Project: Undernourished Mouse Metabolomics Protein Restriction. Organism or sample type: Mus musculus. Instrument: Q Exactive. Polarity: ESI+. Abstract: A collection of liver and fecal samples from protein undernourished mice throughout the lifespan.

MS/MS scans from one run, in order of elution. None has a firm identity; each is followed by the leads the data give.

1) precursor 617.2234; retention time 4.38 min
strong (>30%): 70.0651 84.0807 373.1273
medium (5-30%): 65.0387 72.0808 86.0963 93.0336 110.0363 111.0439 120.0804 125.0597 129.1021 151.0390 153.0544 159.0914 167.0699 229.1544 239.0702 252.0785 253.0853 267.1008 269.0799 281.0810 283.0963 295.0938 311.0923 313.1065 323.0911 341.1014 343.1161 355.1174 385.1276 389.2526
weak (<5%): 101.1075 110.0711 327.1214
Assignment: Low-mass fragments fit 159.0914 C10H11N2+, 153.0544 C8H9O3+, 129.1021 C6H13N2O+, 125.0597 C7H9O2+, 120.0804 C8H10N+, 111.0439 C6H7O2+, 93.0336 C6H5O+, 86.0963 C5H12N+, 84.0807 C5H10N+, 72.0808 C4H10N+, 70.0651 C4H8N+, 65.0387 C5H5+. Possible markers: 86.0963 (leucine or isoleucine immonium), 84.0807 (lysine or pipecolate immonium), 70.0651 (proline immonium).

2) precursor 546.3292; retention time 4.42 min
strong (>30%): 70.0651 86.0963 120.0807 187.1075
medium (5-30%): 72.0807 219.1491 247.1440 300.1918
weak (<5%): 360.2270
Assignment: Likely formula C28H43N5O6 ([M+H]+, ion C28H44N5O6+). (p = 0.89).
Peak formulas, by exact mass: m/z 70.0651 C4H8N+; m/z 72.0807 C4H10N+; m/z 86.0963 C5H12N+; m/z 120.0807 C8H10N+; m/z 187.1075 C8H15N2O3+; m/z 219.1491 C13H19N2O+; m/z 247.1440 C14H19N2O2+; m/z 300.1918 C14H26N3O4+; m/z 360.2270 C20H30N3O3+

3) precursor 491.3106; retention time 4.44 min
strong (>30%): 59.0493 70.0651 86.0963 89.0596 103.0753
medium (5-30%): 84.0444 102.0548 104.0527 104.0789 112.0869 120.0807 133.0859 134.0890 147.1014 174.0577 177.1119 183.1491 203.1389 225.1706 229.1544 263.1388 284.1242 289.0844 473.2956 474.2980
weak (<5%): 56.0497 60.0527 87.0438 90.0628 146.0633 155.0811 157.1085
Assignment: Formula candidates: C27H43N2O6+, score 0.22. Low-mass fragments fit 147.1014 C7H15O3+, 133.0859 C6H13O3+, 120.0807 C8H10N+, 112.0869 C5H10N3+, 103.0753 C5H11O2+, 102.0548 C4H8NO2+, 89.0596 C4H9O2+, 86.0963 C5H12N+, 84.0444 C4H6NO+, 70.0651 C4H8N+, 59.0493 C3H7O+. Possible markers: 133.0859 (polyethylene glycol unit), 89.0596 (polyethylene glycol unit), 86.0963 (leucine or isoleucine immonium).

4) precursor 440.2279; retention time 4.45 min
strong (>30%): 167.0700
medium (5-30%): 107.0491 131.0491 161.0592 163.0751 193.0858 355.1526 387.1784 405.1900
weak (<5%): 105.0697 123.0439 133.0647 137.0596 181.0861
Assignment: Tentatively 5,5'-Dimethoxysecoisolariciresinol, COc1cc(CC(CO)C(CO)Cc2cc(OC)c(O)c(OC)c2)cc(OC)c1O (C22H30O8, [M+NH4]+). Likely class: Dibenzylbutane lignans. (p = 0.53).
Peak formulas, by exact mass: m/z 105.0697 C8H9+; m/z 107.0491 C7H7O+; m/z 123.0439 C7H7O2+; m/z 131.0491 C9H7O+; m/z 133.0647 C9H9O+; m/z 137.0596 C8H9O2+; m/z 161.0592 C10H9O2+; m/z 163.0751 C10H11O2+; m/z 167.0700 C9H11O3+; m/z 181.0861 C10H13O3+; m/z 193.0858 C11H13O3+; m/z 355.1526 C21H23O5+ loss of CH11NO3; m/z 387.1784 C22H27O6+ loss of 2 H2O + NH3; m/z 405.1900 C22H29O7+ loss of H2O + NH3
Structure candidates for C22H30O8 [M+NH4]+, most likely first: 0.53 5,5'-Dimethoxysecoisolariciresinol, COc1cc(CC(CO)C(CO)Cc2cc(OC)c(O)c(OC)c2)cc(OC)c1O; 0.47 other

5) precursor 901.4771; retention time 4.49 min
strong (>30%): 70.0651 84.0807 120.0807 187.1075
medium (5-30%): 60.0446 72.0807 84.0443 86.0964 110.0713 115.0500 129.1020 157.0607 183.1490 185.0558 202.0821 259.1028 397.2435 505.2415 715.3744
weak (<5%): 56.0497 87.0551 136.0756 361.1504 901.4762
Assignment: Low-mass fragments fit 157.0607 C6H9N2O3+, 129.1020 C6H13N2O+, 120.0807 C8H10N+, 115.0500 C4H7N2O2+, 110.0713 C5H8N3+, 86.0964 C5H12N+, 84.0807 C5H10N+, 84.0443 C4H6NO+, 72.0807 C4H10N+, 70.0651 C4H8N+, 60.0446 C2H6NO+. Possible markers: 120.0807 (phenylalanine immonium), 86.0964 (leucine or isoleucine immonium), 84.0807 (lysine or pipecolate immonium).

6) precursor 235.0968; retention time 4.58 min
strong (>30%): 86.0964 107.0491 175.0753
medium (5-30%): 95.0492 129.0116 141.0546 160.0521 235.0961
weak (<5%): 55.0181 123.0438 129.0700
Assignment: Precursor loses C2H4O2 to 175.0753. Low-mass fragments fit 141.0546 C7H9O3+, 107.0491 C7H7O+, 95.0492 C6H7O+, 86.0964 C5H12N+. Possible markers: 86.0964 (leucine or isoleucine immonium).

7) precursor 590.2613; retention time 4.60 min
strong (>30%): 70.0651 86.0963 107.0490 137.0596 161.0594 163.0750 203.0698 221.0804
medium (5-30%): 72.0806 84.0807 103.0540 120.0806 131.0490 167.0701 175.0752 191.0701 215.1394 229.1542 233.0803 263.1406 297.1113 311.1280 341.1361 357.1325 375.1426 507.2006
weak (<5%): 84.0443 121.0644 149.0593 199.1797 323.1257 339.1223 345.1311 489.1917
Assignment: Best ion formula, uncertain: C31H36N5O7+. (p = 0.54).
Peak formulas, by exact mass: m/z 70.0651 C4H8N+; m/z 72.0806 C4H10N+; m/z 84.0443 C4H6NO+; m/z 84.0807 C5H10N+; m/z 86.0963 C5H12N+; m/z 103.0540 C8H7+; m/z 107.0490 C7H7O+; m/z 120.0806 C8H10N+; m/z 121.0644 C8H9O+; m/z 131.0490 C9H7O+; m/z 137.0596 C8H9O2+; m/z 149.0593 C9H9O2+; m/z 161.0594 C10H9O2+; m/z 163.0750 C10H11O2+; m/z 167.0701 C9H11O3+; m/z 175.0752 C11H11O2+; m/z 191.0701 C11H11O3+; m/z 199.1797 C11H23N2O+; m/z 203.0698 C12H11O3+; m/z 215.1394 C10H19N2O3+; m/z 221.0804 C12H13O4+; m/z 229.1542 C11H21N2O3+; m/z 233.0803 C13H13O4+; m/z 297.1113 C18H17O4+; m/z 357.1325 C20H21O6+; m/z 375.1426 C20H23O7+; m/z 507.2006 C30H27N4O4+ loss of CH9NO3

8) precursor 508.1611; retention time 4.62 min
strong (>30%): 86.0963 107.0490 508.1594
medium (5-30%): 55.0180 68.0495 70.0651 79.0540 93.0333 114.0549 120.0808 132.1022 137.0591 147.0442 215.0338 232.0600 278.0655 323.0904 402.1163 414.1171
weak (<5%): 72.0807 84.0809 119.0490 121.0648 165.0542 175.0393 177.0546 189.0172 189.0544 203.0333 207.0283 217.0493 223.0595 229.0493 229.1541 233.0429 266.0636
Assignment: Formula candidates: C27H26NO9+, score 0.62; C22H31NNaO9S+, score 0.09. If C27H26NO9+: main product ions: 414.1171 C21H20NO8+, 323.0904 C19H15O5+, 278.0655 C13H12NO6+, 232.0600 C12H10NO4+, 229.0493 C13H9O4+, 223.0595 C11H11O5+, 217.0493 C12H9O4+, 215.0338 C12H7O4+, 207.0283 C10H7O5+, 203.0333 C11H7O4+, 189.0544 C11H9O3+, 177.0546 C10H9O3+, 175.0393 C10H7O3+, 165.0542 C9H9O3+, 147.0442 C9H7O2+, 137.0591 C8H9O2+, 132.1022 C6H14NO2+, 121.0648 C8H9O+, 120.0808 C8H10N+, 119.0490 C8H7O+, 114.0549 C5H8NO2+, 107.0490 C7H7O+, 93.0333 C6H5O+, 86.0963 C5H12N+, 84.0809 C5H10N+, 79.0540 C6H7+, 72.0807 C4H10N+, 70.0651 C4H8N+, 68.0495 C4H6N+, 55.0180 C3H3O+.

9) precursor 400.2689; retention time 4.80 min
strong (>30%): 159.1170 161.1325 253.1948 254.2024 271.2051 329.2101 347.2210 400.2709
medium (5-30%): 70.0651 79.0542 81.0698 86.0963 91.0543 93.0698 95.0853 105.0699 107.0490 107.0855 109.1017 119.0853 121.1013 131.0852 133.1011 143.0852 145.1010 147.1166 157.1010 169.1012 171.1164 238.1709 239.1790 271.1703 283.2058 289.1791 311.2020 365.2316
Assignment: [M+NH4]+ of C21H34O6; a weak lead is CC12CCC(O)CC1CCC1C2C(O)CC2(C)C1CCC2(O)C(O)C(=O)O or something close to it. (p = 0.52).
Peak formulas, by exact mass: m/z 79.0542 C6H7+; m/z 81.0698 C6H9+; m/z 91.0543 C7H7+; m/z 93.0698 C7H9+; m/z 95.0853 C7H11+; m/z 105.0699 C8H9+; m/z 107.0490 C7H7O+; m/z 107.0855 C8H11+; m/z 109.1017 C8H13+; m/z 119.0853 C9H11+; m/z 121.1013 C9H13+; m/z 131.0852 C10H11+; m/z 133.1011 C10H13+; m/z 143.0852 C11H11+; m/z 145.1010 C11H13+; m/z 147.1166 C11H15+; m/z 157.1010 C12H13+; m/z 159.1170 C12H15+; m/z 161.1325 C12H17+; m/z 169.1012 C13H13+; m/z 171.1164 C13H15+; m/z 238.1709 C18H22+•; m/z 239.1790 C18H23+; m/z 253.1948 C19H25+; m/z 254.2024 C19H26+•; m/z 271.2051 C19H27O+; m/z 283.2058 C20H27O+; m/z 289.1791 C18H25O3+; m/z 329.2101 C21H29O3+ loss of H9NO3; m/z 347.2210 C21H31O4+ loss of 2 H2O + NH3; m/z 365.2316 C21H33O5+ loss of H2O + NH3; m/z 400.2709 precursor
Structure candidates for C21H34O6 [M+NH4]+, most likely first: 0.37 CC12CCC(O)CC1CCC1C2C(O)CC2(C)C1CCC2(O)C(O)C(=O)O; 0.63 other

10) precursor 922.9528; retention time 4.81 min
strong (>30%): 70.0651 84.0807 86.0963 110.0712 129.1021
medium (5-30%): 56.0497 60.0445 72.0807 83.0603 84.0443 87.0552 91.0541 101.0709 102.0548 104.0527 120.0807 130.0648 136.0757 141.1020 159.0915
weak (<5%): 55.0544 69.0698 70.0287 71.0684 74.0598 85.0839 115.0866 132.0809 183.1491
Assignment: Low-mass fragments fit 159.0915 C10H11N2+, 141.1020 C7H13N2O+, 136.0757 C8H10NO+, 130.0648 C9H8N+, 129.1021 C6H13N2O+, 120.0807 C8H10N+, 110.0712 C5H8N3+, 102.0548 C4H8NO2+, 101.0709 C4H9N2O+, 91.0541 C7H7+, 87.0552 C3H7N2O+, 86.0963 C5H12N+, 84.0807 C5H10N+, 84.0443 C4H6NO+, 83.0603 C4H7N2+, 72.0807 C4H10N+, 70.0651 C4H8N+, 60.0445 C2H6NO+, 56.0497 C3H6N+. Possible markers: 120.0807 (phenylalanine immonium), 110.0712 (histidine immonium), 86.0963 (leucine or isoleucine immonium).

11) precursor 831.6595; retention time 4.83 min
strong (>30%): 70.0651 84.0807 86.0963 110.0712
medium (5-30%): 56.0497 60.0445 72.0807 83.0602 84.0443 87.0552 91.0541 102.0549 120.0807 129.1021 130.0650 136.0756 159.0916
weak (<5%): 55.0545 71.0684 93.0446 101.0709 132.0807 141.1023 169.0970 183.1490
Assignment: Low-mass fragments fit 159.0916 C10H11N2+, 136.0756 C8H10NO+, 130.0650 C9H8N+, 129.1021 C6H13N2O+, 120.0807 C8H10N+, 110.0712 C5H8N3+, 102.0549 C4H8NO2+, 91.0541 C7H7+, 87.0552 C3H7N2O+, 86.0963 C5H12N+, 84.0807 C5H10N+, 84.0443 C4H6NO+, 83.0602 C4H7N2+, 72.0807 C4H10N+, 70.0651 C4H8N+, 60.0445 C2H6NO+, 56.0497 C3H6N+. Possible markers: 136.0756 (tyrosine immonium), 110.0712 (histidine immonium), 86.0963 (leucine or isoleucine immonium).

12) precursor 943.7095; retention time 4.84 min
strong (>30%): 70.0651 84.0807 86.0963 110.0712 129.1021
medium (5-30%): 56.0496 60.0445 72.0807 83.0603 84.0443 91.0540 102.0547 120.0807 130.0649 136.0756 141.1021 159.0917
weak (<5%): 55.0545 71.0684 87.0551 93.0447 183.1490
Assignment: Low-mass fragments fit 159.0917 C10H11N2+, 141.1021 C7H13N2O+, 136.0756 C8H10NO+, 130.0649 C9H8N+, 129.1021 C6H13N2O+, 120.0807 C8H10N+, 110.0712 C5H8N3+, 102.0547 C4H8NO2+, 91.0540 C7H7+, 86.0963 C5H12N+, 84.0807 C5H10N+, 84.0443 C4H6NO+, 83.0603 C4H7N2+, 72.0807 C4H10N+, 70.0651 C4H8N+, 60.0445 C2H6NO+, 56.0496 C3H6N+. Possible markers: 136.0756 (tyrosine immonium), 120.0807 (phenylalanine immonium), 110.0712 (histidine immonium).

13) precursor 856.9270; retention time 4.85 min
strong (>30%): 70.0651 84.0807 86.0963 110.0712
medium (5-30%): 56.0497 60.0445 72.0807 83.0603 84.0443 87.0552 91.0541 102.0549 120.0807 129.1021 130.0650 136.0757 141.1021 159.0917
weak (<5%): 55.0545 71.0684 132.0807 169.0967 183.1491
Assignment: Low-mass fragments fit 159.0917 C10H11N2+, 141.1021 C7H13N2O+, 136.0757 C8H10NO+, 130.0650 C9H8N+, 129.1021 C6H13N2O+, 120.0807 C8H10N+, 110.0712 C5H8N3+, 102.0549 C4H8NO2+, 91.0541 C7H7+, 87.0552 C3H7N2O+, 86.0963 C5H12N+, 84.0807 C5H10N+, 84.0443 C4H6NO+, 83.0603 C4H7N2+, 72.0807 C4H10N+, 70.0651 C4H8N+, 60.0445 C2H6NO+, 56.0497 C3H6N+. Possible markers: 136.0757 (tyrosine immonium), 110.0712 (histidine immonium), 86.0963 (leucine or isoleucine immonium).

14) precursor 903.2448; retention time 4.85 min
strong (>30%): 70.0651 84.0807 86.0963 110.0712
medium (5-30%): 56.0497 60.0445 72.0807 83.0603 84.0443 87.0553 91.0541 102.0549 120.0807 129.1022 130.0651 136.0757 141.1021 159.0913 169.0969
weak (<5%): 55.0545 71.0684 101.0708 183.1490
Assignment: Low-mass fragments fit 169.0969 C8H13N2O2+, 159.0913 C10H11N2+, 141.1021 C7H13N2O+, 136.0757 C8H10NO+, 130.0651 C9H8N+, 129.1022 C6H13N2O+, 120.0807 C8H10N+, 110.0712 C5H8N3+, 102.0549 C4H8NO2+, 91.0541 C7H7+, 87.0553 C3H7N2O+, 86.0963 C5H12N+, 84.0807 C5H10N+, 84.0443 C4H6NO+, 83.0603 C4H7N2+, 72.0807 C4H10N+, 70.0651 C4H8N+, 60.0445 C2H6NO+, 56.0497 C3H6N+. Possible markers: 136.0757 (tyrosine immonium), 110.0712 (histidine immonium), 86.0963 (leucine or isoleucine immonium).

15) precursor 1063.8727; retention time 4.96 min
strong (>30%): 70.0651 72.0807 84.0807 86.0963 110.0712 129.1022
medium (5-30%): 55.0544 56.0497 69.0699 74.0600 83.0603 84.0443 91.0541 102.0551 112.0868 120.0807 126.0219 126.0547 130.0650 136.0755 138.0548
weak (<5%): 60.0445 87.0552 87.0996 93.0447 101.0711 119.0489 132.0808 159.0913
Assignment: Low-mass fragments fit 138.0548 C7H8NO2+, 136.0755 C8H10NO+, 130.0650 C9H8N+, 129.1022 C6H13N2O+, 126.0547 C6H8NO2+, 120.0807 C8H10N+, 112.0868 C5H10N3+, 110.0712 C5H8N3+, 102.0551 C4H8NO2+, 91.0541 C7H7+, 86.0963 C5H12N+, 84.0807 C5H10N+, 84.0443 C4H6NO+, 83.0603 C4H7N2+, 74.0600 C3H8NO+, 72.0807 C4H10N+, 70.0651 C4H8N+, 69.0699 C5H9+, 56.0497 C3H6N+, 55.0544 C4H7+. Possible markers: 136.0755 (tyrosine immonium), 120.0807 (phenylalanine immonium), 110.0712 (histidine immonium).

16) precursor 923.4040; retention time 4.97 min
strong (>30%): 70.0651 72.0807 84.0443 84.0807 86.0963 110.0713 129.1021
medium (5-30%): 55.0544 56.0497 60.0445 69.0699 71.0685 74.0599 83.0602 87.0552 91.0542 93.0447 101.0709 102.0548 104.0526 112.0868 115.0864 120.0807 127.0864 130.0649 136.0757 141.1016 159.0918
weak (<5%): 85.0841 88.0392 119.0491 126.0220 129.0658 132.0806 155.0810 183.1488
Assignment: Low-mass fragments fit 159.0918 C10H11N2+, 136.0757 C8H10NO+, 130.0649 C9H8N+, 129.1021 C6H13N2O+, 127.0864 C6H11N2O+, 120.0807 C8H10N+, 115.0864 C5H11N2O+, 112.0868 C5H10N3+, 110.0713 C5H8N3+, 102.0548 C4H8NO2+, 101.0709 C4H9N2O+, 93.0447 C5H5N2+, 91.0542 C7H7+, 87.0552 C3H7N2O+, 86.0963 C5H12N+, 84.0807 C5H10N+, 84.0443 C4H6NO+, 83.0602 C4H7N2+, 74.0599 C3H8NO+, 72.0807 C4H10N+, 70.0651 C4H8N+, 69.0699 C5H9+, 60.0445 C2H6NO+, 56.0497 C3H6N+, 55.0544 C4H7+. Possible markers: 136.0757 (tyrosine immonium), 120.0807 (phenylalanine immonium), 110.0713 (histidine immonium).
